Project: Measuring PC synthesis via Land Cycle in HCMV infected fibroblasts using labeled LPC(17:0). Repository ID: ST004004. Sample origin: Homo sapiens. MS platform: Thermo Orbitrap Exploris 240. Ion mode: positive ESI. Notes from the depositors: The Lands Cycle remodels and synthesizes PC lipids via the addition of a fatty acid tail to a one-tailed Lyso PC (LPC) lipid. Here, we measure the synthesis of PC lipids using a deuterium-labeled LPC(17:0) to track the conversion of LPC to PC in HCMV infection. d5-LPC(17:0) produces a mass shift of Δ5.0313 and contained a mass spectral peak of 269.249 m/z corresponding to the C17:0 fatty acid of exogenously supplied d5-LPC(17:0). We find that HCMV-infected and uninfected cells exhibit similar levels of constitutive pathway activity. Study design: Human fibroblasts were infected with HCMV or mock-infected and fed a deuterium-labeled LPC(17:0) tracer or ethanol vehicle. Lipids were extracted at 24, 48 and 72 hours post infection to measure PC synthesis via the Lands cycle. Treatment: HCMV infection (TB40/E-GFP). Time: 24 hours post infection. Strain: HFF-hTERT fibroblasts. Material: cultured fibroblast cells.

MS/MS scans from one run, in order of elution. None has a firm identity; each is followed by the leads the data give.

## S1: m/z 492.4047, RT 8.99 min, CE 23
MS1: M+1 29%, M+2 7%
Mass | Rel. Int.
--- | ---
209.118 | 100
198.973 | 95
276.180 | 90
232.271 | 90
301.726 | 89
Ion formula probably C30H54NO4+. A better scan would help confirm this. Much of the strong signal is not assigned to this ion.

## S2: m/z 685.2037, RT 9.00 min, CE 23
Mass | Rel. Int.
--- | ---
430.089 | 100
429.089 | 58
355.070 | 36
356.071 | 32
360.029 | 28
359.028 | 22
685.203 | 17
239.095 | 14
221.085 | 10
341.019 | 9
Likely siloxane background ion. Confidence 0.95. The spectrum may be mixed.

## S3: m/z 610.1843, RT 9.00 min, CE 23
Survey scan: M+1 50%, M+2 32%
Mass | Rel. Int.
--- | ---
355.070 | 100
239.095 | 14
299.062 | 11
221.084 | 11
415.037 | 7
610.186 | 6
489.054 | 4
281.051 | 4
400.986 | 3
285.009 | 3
Likely siloxane background ion. Confidence 0.95.

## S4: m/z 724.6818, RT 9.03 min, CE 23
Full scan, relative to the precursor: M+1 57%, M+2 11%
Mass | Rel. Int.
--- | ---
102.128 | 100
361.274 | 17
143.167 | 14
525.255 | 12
Ion formula probably C45H90NO5+. A better scan would help confirm this. Confidence 0.88.
Assigned peaks: 361.274 = C23H37O3+ | 102.128 = C6H16N+

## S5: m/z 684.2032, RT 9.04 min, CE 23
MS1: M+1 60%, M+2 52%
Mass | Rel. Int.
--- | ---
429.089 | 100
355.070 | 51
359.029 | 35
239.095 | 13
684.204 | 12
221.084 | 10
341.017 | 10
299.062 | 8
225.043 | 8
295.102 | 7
Likely siloxane background ion. Confidence 0.95.

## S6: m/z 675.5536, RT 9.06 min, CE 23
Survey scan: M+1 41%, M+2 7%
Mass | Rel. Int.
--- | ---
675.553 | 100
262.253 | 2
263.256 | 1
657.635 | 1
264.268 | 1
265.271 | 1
Composition C40H76NaO6+; not identified further. Another ion of the same compound would help confirm this.

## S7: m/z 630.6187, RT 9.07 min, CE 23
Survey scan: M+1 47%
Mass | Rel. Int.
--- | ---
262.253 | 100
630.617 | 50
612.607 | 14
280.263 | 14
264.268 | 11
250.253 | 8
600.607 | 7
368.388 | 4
Tentatively the lipid Cer 42:2;O2 (C42H81NO3, [M+H-H2O]+). Confidence 0.64.
Assigned peaks: 630.617 = precursor | 612.607 = C42H78NO+ (H2O lost) | 600.607 = C41H78NO+ (CH2O lost) | 280.263 = C18H34NO+ | 264.268 = C18H34N+ | 262.253 = C18H32N+ | 250.253 = C17H32N+

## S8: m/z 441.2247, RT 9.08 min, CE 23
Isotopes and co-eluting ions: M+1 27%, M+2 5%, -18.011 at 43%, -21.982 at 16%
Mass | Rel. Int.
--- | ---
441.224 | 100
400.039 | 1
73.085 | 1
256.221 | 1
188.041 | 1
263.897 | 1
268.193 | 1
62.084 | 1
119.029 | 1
Ion formula probably C24H34NaO6+. Another ion of the same compound would help confirm this.

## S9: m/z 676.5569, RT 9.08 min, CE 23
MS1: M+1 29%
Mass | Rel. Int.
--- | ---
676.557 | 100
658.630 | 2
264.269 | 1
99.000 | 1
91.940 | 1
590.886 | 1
Likely inorganic or metal-containing ion. Confidence 0.65.

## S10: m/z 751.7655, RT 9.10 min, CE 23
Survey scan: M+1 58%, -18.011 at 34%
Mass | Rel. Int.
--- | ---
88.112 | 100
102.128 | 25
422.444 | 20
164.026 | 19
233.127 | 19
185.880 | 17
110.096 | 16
Formula candidates: C48H99N2O3+, score 0.27. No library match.

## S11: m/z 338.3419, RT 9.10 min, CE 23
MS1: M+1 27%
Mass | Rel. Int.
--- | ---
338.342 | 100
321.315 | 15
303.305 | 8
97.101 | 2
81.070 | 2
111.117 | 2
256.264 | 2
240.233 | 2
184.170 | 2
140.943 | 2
Tentatively the lipid FA 22:1 amide (C22H43NO, [M+H]+). Confidence 0.68.
Assigned peaks: 338.342 = precursor | 321.315 = C22H41O+ (NH3 lost) | 303.305 = C22H39+ (H2O + NH3 lost) | 256.264 = C16H34NO+ (C6H10 lost) | 240.233 = C15H30NO+ (C7H14 lost) | 184.170 = C11H22NO+ | 111.117 = C8H15+ | 97.101 = C7H13+ | 81.070 = C6H9+

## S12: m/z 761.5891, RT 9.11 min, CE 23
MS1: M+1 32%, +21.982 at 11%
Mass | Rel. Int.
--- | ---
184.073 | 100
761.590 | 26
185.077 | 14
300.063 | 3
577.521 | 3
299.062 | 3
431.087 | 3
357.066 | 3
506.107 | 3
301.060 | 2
[M+H]+ of PC 34:1, C42H82NO8P. What was isolated is the M+1 isotope of that ion. Confidence 0.90.

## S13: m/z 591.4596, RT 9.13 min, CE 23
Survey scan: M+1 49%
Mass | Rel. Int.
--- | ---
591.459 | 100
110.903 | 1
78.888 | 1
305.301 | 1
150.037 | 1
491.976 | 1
Ion formula probably C34H64NaO6+. A better scan would help confirm this.

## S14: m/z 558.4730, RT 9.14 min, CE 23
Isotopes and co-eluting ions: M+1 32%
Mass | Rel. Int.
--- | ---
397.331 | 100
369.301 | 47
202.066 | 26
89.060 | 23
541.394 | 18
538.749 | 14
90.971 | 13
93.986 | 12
Ion formula probably C32H64NO6+.

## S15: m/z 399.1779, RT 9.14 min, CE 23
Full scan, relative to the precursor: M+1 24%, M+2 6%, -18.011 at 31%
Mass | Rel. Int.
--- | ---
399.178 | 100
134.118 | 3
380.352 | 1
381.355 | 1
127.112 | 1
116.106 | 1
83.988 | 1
No formula scored well. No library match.

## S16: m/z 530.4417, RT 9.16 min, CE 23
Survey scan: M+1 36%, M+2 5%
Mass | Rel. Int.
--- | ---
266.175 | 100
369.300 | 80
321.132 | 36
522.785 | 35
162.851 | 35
Ion formula probably C30H60NO6+. Confidence 0.62.
Assigned peaks: 369.300 = C22H41O4+ | 266.175 = C15H24NO3+

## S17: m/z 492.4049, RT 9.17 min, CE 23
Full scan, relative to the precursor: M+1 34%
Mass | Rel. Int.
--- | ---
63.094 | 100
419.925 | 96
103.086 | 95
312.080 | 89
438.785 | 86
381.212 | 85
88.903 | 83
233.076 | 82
Ion formula probably C30H54NO4+. A better scan would help confirm this. Much of the strong signal is not assigned to this ion.

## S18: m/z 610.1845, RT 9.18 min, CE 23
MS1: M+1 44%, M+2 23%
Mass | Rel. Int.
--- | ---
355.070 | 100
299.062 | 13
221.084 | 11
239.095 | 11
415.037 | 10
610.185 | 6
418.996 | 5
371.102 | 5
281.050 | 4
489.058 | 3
Likely siloxane background ion. Confidence 0.95.

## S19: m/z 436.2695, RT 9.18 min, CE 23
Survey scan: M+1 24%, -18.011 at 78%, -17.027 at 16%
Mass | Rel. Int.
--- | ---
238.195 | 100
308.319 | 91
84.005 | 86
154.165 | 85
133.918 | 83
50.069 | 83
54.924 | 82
Ion formula probably C24H38NO6+. A better scan would help confirm this. Much of the strong signal is not assigned to this ion.

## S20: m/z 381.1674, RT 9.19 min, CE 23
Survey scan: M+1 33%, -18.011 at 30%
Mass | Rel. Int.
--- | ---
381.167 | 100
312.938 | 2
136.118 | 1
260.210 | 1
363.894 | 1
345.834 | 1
Ion formula probably C21H26NaO5+. Another ion of the same compound would help confirm this.

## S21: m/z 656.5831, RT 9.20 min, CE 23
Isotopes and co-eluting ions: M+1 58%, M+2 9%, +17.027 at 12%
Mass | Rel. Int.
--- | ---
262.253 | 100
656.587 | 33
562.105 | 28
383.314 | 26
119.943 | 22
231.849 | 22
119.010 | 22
Composition C39H78NO6+; not identified further. A better scan would help confirm this.

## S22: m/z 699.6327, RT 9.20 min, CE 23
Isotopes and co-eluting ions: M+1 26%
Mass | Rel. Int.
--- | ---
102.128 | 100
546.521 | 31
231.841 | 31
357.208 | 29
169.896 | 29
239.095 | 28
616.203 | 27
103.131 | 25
Ion formula probably C42H84NO6+. What was isolated is the M+1 isotope of that ion.

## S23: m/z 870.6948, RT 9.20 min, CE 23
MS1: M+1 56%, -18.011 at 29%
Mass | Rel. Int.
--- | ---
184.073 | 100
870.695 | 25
Likely the lipid PC 42:2 (C50H96NO8P, [M+H]+). A better scan would help confirm this. Confidence 0.89.
Assigned peaks: 870.695 = precursor | 184.073 = C5H15NO4P+

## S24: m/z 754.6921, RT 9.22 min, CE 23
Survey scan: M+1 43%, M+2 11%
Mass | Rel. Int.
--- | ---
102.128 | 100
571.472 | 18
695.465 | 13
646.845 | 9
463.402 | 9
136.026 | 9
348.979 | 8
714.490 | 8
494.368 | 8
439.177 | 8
Ion formula probably C46H92NO6+. Confidence 0.62.

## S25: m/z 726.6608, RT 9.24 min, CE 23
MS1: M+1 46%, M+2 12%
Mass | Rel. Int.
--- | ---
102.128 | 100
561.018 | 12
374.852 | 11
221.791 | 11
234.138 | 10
Ion formula probably C44H88NO6+. Confidence 0.89.

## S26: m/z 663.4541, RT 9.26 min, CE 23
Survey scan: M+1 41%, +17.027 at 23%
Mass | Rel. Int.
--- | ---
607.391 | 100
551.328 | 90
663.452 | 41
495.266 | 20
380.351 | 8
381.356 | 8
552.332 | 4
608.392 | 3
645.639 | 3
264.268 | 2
[M+H]+ of C42H63O4P, probably Tris(2,4-di-tert-butylphenyl)phosphate, CC(C)(C)c1ccc(OP(=O)(Oc2ccc(C(C)(C)C)cc2C(C)(C)C)Oc2ccc(C(C)(C)C)cc2C(C)(C)C)c(C(C)(C)C)c1. Likely class: Organic phosphoric acids and derivatives. Confidence 0.78.
Ranked candidates for C42H63O4P [M+H]+: Tris(2,4-di-tert-butylphenyl)phosphate, CC(C)(C)c1ccc(OP(=O)(Oc2ccc(C(C)(C)C)cc2C(C)(C)C)Oc2ccc(C(C)(C)C)cc2C(C)(C)C)c(C(C)(C)C)c1: 0.78 | none of these: 0.22
Assigned peaks: 663.452 = precursor | 607.391 = C38H56O4P+ (C4H8 lost) | 551.328 = C34H48O4P+ | 495.266 = C30H40O4P+

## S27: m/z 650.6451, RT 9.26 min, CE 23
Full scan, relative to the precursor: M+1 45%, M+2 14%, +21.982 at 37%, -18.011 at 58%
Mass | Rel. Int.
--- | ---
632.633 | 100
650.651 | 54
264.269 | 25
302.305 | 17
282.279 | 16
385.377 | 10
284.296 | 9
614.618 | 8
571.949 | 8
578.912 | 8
Formula candidates: C42H84NO3+, score 0.94. If right, neutral C42H83NO3, [M+H]+. Under C42H84NO3+: fragments: 632.633 C42H82NO2+, 302.305 C18H40NO2+, 282.279 C18H36NO+, 264.269 C18H34N+. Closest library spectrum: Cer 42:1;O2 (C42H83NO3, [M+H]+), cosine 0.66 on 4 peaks; too weak to name it.

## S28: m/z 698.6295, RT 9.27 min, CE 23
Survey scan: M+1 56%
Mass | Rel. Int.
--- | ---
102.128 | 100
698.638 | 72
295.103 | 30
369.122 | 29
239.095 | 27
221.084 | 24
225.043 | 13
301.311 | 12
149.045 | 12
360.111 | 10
No formula scored well. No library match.

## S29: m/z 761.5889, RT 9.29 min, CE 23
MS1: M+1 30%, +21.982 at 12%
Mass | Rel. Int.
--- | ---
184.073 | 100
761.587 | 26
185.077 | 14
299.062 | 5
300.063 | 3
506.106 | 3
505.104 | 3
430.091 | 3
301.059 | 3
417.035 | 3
[M+H]+ of PC 34:1, C42H82NO8P. What was isolated is the M+1 isotope of that ion. Confidence 0.90.

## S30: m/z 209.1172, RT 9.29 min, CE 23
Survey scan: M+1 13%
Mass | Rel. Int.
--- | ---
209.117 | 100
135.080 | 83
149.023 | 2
Ion C12H17O3+, likely [M+H]+ of C12H16O3; structure open. Confidence 0.77.
Assigned peaks: 209.117 = precursor | 135.080 = C9H11O+ (C3H6O2 lost)

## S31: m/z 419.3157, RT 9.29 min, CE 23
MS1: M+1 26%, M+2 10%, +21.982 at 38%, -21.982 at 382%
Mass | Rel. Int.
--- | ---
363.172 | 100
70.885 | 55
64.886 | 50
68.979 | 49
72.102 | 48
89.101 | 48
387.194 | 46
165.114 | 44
Ion formula probably C26H43O4+. A better scan would help confirm this. Much of the strong signal is not assigned to this ion.

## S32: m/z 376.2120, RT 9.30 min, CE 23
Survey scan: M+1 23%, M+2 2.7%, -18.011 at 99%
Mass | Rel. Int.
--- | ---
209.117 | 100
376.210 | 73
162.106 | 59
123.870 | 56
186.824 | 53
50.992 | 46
Ion formula probably C21H30NO5+. A better scan would help confirm this. Much of the strong signal is not assigned to this ion.

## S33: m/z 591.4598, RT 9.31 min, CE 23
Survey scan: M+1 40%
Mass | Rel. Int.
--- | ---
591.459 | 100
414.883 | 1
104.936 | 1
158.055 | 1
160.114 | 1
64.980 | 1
Ion formula probably C34H64NaO6+. A better scan would help confirm this.

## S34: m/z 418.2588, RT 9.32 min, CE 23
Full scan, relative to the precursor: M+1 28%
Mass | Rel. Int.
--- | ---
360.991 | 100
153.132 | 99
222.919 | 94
Ion formula probably C24H36NO5+. Another ion of the same compound would help confirm this. Much of the strong signal is not assigned to this ion.
